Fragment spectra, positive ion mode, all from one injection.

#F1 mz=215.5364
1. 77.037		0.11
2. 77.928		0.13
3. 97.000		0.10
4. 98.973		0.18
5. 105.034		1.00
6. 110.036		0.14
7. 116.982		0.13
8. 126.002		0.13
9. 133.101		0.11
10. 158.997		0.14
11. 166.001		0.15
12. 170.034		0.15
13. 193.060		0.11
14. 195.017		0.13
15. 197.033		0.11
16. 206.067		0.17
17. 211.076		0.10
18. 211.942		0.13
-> Unknown. tR 1.1 min.

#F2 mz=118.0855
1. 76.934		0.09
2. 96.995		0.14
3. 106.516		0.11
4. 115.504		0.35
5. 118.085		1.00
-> Composition C5H12NO2+; not identified further. This scan alone may not settle the call. tR 2.1 min.

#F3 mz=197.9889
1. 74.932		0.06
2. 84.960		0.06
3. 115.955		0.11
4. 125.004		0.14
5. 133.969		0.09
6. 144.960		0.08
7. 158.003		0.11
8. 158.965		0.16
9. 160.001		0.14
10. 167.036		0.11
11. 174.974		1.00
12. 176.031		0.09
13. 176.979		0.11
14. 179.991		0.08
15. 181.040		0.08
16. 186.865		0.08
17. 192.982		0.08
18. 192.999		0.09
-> Reads as inorganic or metal-containing ion. This scan alone may not settle the call. tR 6.6 min.

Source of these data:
Organism or sample type: Citrus sinensis
Mass spectrometer: maXis 4G
Preparation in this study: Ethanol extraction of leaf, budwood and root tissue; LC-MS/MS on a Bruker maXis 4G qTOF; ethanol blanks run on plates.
Disease rating: 1.5
Strain: Parson Brown scion
Material: Leaf
Extract: ethanol
Setting: orchard grove
Health: Survivor
Genotype: rootstock Sour Orange
Title: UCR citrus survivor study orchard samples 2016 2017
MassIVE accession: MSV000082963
